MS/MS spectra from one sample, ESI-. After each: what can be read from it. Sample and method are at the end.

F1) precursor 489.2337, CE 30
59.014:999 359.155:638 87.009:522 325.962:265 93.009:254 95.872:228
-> Ion formula probably C23H37O11-. Another ion of the same compound would help confirm this. Estimated probability 0.77. The spectrum may be mixed. Eluted at 360 s.
Annotated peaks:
  87.009 = C3H3O3-
  59.014 = C2H3O2-

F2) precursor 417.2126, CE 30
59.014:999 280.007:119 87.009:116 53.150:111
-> Composition C20H33O9-; not identified further. Estimated probability 0.93. Eluted at 361 s.
Annotated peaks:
  87.009 = C3H3O3-
  59.014 = C2H3O2-

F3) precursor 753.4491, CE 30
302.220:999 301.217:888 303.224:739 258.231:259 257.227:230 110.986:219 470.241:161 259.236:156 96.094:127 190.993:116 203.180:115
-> Ion formula probably C44H66O8P-. Class: Glycerophospholipids. Estimated probability 0.69. Eluted at 360 s.
Annotated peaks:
  301.217 = C20H29O2-
  257.227 = C19H29-
  203.180 = C15H23-
  110.986 = CH4O4P-
Possible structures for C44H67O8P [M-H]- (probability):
  CCC=CCC=CCC=CCC=CCC=CCCCC(=O)OCC(COP(=O)(O)OC)OC(=O)CCCC=CCC=CCC=CCC=CCC=CCC: 25%
  none of these: 75%

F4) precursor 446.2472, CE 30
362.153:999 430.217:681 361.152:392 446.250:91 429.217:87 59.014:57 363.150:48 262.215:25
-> Ion formula probably C22H37O9-. What was isolated is the M+1 isotope of that ion. Eluted at 360 s.

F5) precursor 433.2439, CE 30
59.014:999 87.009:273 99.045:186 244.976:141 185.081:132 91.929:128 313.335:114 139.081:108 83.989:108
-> Ion formula probably C21H37O9-. A better scan would help confirm this. Estimated probability 0.82. The spectrum may be mixed. Eluted at 360 s.
Annotated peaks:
  99.045 = C5H7O2-
  87.009 = C3H3O3-
  59.014 = C2H3O2-

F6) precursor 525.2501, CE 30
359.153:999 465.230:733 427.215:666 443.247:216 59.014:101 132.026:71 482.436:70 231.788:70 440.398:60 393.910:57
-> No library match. Candidate ion formulas, none certain: C31H33N4O4- (73% of fragment height). Precursor loses C2H4O2 to 465.230. Eluted at 361 s.

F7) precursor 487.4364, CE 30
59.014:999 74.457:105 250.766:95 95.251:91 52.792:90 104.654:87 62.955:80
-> Ion formula probably C29H59O5-. Estimated probability 0.54. The spectrum may be mixed. Eluted at 361 s.
Annotated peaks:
  59.014 = C2H3O2-

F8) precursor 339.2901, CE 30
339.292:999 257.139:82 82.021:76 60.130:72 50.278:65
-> Ion formula probably C21H39O3-. A better scan would help confirm this. Eluted at 361 s.

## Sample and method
Sample origin: Caenorhabditis elegans
Instrument: Thermo Orbitrap ID-X Tribrid
Study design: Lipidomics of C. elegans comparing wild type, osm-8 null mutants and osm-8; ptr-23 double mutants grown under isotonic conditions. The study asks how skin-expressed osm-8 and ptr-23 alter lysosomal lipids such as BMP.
Medium: NGM plates with OP50, 51 mM NaCl
Genotype: wild type
Material: whole worms (day 1 adults)
Method: negative mode lipidomics, C18
Time: day 1 adult
Study: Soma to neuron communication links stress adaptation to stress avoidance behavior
